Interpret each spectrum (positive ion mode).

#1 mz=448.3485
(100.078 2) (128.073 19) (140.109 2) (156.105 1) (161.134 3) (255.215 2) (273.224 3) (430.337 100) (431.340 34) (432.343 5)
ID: Neutral losses: H2O to 430.337. Formula candidates: C24H50NO4S+ (59% of fragment height). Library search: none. Observed at 247 s.

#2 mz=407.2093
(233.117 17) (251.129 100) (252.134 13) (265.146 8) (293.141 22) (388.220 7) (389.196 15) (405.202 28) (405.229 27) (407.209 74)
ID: Formula candidates: C21H26F3N4O+ (68% of fragment height); C23H27N4O3+ (68% of fragment height). If right, neutral C21H25F3N4O, [M+H]+. Under C21H26F3N4O+: assigned ions: 389.196 C21H24F3N4+, 233.117 C12H16F3O+. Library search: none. Observed at 252 s.

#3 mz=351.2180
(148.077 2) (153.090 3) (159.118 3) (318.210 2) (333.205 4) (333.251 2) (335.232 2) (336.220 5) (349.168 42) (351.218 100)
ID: Ion formula probably C18H32NaO5+. This scan alone may not settle the call. Observed at 254 s.

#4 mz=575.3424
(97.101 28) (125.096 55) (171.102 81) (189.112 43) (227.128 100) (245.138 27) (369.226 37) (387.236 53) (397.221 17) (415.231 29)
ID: Ion formula probably C29H51O11+. Observed at 342 s.
Peaks: 97.101 = C7H13+ | 125.096 = C8H13O+ | 171.102 = C9H15O3+ | 189.112 = C9H17O4+ | 227.128 = C12H19O4+ | 245.138 = C12H21O5+ | 369.226 = C20H33O6+ | 387.236 = C20H35O7+ (loss of C9H16O4) | 397.221 = C21H33O7+ (loss of C8H18O4) | 415.231 = C21H35O8+ (loss of C8H16O3)

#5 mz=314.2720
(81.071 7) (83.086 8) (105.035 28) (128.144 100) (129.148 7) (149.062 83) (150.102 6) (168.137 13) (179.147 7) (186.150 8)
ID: Ion formula probably C18H36NO3+. This scan alone may not settle the call. Estimated probability 0.83. Observed at 285 s.
Peaks: 81.071 = C6H9+ | 83.086 = C6H11+ | 105.035 = C7H5O+ | 128.144 = C8H18N+ (loss of C10H18O3) | 186.150 = C10H20NO2+ (loss of C8H16O)

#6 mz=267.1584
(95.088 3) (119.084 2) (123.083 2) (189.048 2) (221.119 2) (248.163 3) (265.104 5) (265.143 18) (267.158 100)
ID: The ion is C15H23O4+. This scan alone may not settle the call. Observed at 194 s.

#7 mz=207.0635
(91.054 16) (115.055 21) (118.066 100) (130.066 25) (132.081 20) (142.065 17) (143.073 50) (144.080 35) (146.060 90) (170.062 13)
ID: Low-mass fragments fit 130.066 C9H8N+. Formula: undetermined. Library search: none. Observed at 62 s.

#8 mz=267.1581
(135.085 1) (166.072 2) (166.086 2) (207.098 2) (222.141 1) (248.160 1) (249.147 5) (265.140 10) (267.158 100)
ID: Ion formula probably C15H23O4+. This scan alone may not settle the call. Observed at 187 s.

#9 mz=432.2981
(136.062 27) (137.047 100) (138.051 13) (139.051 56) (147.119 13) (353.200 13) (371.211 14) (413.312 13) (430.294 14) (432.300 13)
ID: C23H38N5O3+; most likely C23H37N5O3 as [M+H]+. No structure assigned. This scan alone may not settle the call. Estimated probability 0.84. Observed at 328 s.
Peaks: 136.062 = C5H6N5+ | 137.047 = C5H5N4O+ | 139.051 = C6H7N2O2+
Candidates for C23H37N5O3 [M+H]+, with the chance of each: 12% O=C(O)CCCCCCCCCCCCCCCCC(=O)Nc1ncnc2nc[nH]c12 (in silico) | 88% none of these

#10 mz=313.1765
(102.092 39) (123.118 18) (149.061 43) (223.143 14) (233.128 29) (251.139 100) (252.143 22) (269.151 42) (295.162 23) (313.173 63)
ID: Ion formula probably C15H25N2O5+. This scan alone may not settle the call. Estimated probability 0.79. Observed at 150 s.
Peaks: 102.092 = C5H12NO+ | 123.118 = C9H15+ (loss of C6H10N2O5) | 149.061 = C9H9O2+ (loss of C6H16N2O3) | 223.143 = C12H19N2O2+ (loss of C3H6O3) | 233.128 = C13H17N2O2+ (loss of C2H8O3) | 251.139 = C13H19N2O3+ (loss of C2H6O2) | 269.151 = C13H21N2O4+ (loss of C2H4O) | 313.173 = precursor

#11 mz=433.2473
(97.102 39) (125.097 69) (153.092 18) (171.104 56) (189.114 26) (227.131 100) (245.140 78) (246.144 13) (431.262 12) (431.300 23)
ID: The ion is C21H37O9+. This scan alone may not settle the call. Estimated probability 0.97. Observed at 289 s.
Peaks: 97.102 = C7H13+ | 125.097 = C8H13O+ | 153.092 = C9H13O2+ | 189.114 = C9H17O4+ | 245.140 = C12H21O5+ (loss of C9H16O4)

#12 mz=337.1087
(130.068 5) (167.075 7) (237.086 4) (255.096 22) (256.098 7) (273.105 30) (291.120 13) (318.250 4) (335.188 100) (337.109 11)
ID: Ion formula probably C18H18NaO5+. Another ion of the same compound would help confirm this. Much of the strong signal is not assigned to this ion. Observed at 264 s.

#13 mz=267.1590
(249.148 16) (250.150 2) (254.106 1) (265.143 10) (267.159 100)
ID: [M+Na]+ of C13H24O4; a weak lead is Brassylic acid, O=C(O)CCCCCCCCCCCC(=O)O or something close to it. Estimated probability 0.54. Observed at 204 s.
Peaks: 249.148 = C13H22NaO3+ (loss of H2O) | 267.159 = precursor
Candidates for C13H24O4 [M+Na]+, with the chance of each: 41% Brassylic acid, O=C(O)CCCCCCCCCCCC(=O)O | 3% 7-Megastigmene-3,5,6,9-tetraol, CC(O)C=CC1(O)C(C)(C)CC(O)CC1(C)O | 56% none of these

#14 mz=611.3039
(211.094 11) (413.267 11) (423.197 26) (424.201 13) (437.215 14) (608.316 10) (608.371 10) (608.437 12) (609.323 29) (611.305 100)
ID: The ion is C29H48NaO12+. This scan alone may not settle the call. Estimated probability 0.94. Observed at 338 s.
Peaks: 211.094 = C9H16NaO4+ | 423.197 = C20H32NaO8+ (loss of C9H16O4) | 611.305 = precursor

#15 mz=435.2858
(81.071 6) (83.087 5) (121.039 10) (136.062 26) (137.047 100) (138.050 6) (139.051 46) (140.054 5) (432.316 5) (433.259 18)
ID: C24H39N2O5+; most likely C24H38N2O5 as [M+H]+. No structure assigned. This scan alone may not settle the call. Estimated probability 0.81. Observed at 328 s.
Peaks: 81.071 = C6H9+ | 83.087 = C6H11+ | 121.039 = C6H5N2O+ | 136.062 = C4H10NO4+ | 139.051 = C6H7N2O2+

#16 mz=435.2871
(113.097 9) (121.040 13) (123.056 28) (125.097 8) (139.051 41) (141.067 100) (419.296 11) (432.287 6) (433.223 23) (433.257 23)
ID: Formula candidates: C24H39N2O5+ (62% of fragment height). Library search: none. Observed at 297 s.

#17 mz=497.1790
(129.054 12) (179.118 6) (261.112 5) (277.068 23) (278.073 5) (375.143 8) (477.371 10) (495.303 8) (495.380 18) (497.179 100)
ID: C25H30NaO9+; most likely C25H30O9 as [M+Na]+. No structure assigned. Likely class: Benzene and substituted derivatives. This scan alone may not settle the call. Estimated probability 0.86. Observed at 342 s.
Peaks: 129.054 = C6H9O3+ | 277.068 = C12H14NaO6+ | 497.179 = precursor

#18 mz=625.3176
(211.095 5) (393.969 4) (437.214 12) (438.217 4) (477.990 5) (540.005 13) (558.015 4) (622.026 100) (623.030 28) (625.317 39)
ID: Ion formula probably C30H50NaO12+. Another ion of the same compound would help confirm this. Much of the strong signal is not assigned to this ion. Observed at 347 s.

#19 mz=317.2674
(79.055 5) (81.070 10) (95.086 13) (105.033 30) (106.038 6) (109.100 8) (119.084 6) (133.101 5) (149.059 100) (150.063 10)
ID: C18H37O4+; most likely C18H36O4 as [M+H]+. No structure assigned. Observed at 373 s.

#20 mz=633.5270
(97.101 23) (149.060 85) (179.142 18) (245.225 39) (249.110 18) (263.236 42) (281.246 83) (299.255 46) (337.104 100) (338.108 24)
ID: Ion formula probably C36H73O8+. This scan alone may not settle the call. Estimated probability 0.81. Observed at 364 s.
Peaks: 97.101 = C7H13+ | 149.060 = C9H9O2+ | 179.142 = C12H19O+ | 245.225 = C18H29+ | 263.236 = C18H31O+ | 281.246 = C18H33O2+

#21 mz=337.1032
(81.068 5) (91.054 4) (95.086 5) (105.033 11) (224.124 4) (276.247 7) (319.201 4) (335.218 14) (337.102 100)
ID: Ion formula probably C18H18NaO5+. This scan alone may not settle the call. Observed at 372 s.

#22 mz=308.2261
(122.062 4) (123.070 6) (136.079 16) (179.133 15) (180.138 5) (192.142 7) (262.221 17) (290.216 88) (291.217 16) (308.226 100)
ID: Neutral losses: H2O to 290.216, CH2O2 to 262.221. Formula candidates: C15H34NO3S+ (66% of fragment height). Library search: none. Observed at 254 s.

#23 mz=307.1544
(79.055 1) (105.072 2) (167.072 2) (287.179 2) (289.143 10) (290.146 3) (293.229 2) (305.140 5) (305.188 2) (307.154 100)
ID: Ion formula probably C17H23O5+. Observed at 212 s.

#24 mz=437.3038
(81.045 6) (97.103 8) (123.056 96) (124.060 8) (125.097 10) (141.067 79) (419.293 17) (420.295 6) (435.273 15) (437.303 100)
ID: Neutral losses: H2O to 419.293. Low-mass fragments fit 125.097 C8H13O+, 97.103 C7H13+, 81.045 C4H5N2+. Formula candidates: C24H41N2O5+ (77% of fragment height). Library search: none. Observed at 299 s.

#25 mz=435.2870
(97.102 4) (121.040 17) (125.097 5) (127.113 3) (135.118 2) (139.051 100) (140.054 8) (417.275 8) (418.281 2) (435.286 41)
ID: C24H39N2O5+; most likely C24H38N2O5 as [M+H]+. No structure assigned. Estimated probability 0.83. Observed at 319 s.
Peaks: 121.040 = C6H5N2O+ | 125.097 = C8H13O+ | 139.051 = C6H7N2O2+ | 417.275 = C24H37N2O4+ (loss of H2O) | 435.286 = precursor
Candidates for C24H38N2O5 [M+H]+, with the chance of each: 11% O=C(O)CCCCCCCCCCCCCCCCC(=O)Nc1ncccc1C(=O)O (in silico) | 89% none of these

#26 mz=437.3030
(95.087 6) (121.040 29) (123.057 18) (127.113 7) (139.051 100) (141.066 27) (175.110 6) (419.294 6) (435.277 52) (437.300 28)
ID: Low-mass fragments fit 127.113 C8H15O+, 95.087 C7H11+. Formula: undetermined. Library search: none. Observed at 295 s.

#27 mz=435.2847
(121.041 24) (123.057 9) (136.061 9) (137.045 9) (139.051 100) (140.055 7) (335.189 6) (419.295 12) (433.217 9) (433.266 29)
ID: Formula candidates: C24H39N2O5+ (69% of fragment height); C22H40N2NaO5+ (79% of fragment height). Under C24H39N2O5+: fragments: 139.051 C6H7N2O2+, 137.045 C4H9O5+, 136.061 C4H10NO4+, 123.057 C6H7N2O+, 121.041 C6H5N2O+. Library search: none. Observed at 315 s.

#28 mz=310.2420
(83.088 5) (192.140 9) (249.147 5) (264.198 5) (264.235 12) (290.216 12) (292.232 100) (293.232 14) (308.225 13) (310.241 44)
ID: Neutral losses: H2O to 292.232, CH2O2 to 264.235. Formula: undetermined. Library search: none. Observed at 249 s.

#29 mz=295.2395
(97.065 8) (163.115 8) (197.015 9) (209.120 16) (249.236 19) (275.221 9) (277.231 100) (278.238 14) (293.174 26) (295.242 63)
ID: Neutral losses: CH2O2 to 249.236. Formula: undetermined. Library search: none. Observed at 261 s.

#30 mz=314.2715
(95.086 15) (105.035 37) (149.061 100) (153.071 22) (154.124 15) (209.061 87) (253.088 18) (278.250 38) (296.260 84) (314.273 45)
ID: Ion formula probably C18H36NO3+. This scan alone may not settle the call. Observed at 292 s.

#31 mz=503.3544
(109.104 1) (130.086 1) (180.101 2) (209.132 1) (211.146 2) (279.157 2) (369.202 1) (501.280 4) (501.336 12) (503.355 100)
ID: Formula: undetermined. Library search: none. Observed at 333 s.

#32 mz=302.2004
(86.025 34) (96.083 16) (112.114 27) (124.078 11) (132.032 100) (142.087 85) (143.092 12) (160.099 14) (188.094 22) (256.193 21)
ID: Ion formula probably C15H28NO5+. Estimated probability 0.60. Observed at 232 s.
Peaks: 86.025 = C3H4NO2+ | 112.114 = C7H14N+ (loss of C8H14O5) | 142.087 = C7H12NO2+ (loss of C8H16O3) | 188.094 = C8H14NO4+ (loss of C7H14O) | 256.193 = C14H26NO3+ (loss of CH2O2)

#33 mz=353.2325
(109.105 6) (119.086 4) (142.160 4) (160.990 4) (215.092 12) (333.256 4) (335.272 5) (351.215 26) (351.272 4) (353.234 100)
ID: Low-mass fragments fit 142.160 C9H20N+, 119.086 C9H11+. Formula: undetermined. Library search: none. Observed at 295 s.

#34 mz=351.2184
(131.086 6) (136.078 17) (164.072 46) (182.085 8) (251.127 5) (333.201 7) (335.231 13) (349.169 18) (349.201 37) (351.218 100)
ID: Ion formula probably C18H32NaO5+. This scan alone may not settle the call. Observed at 240 s.

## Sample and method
Source: Homo sapiens
Instrument: maXis
Run details: treatment: before probiotic supplement; material: rectal swab; method: C18 RP-UHPLC, positive, Bruker maXis Impact; clinical group: pregnant
Study: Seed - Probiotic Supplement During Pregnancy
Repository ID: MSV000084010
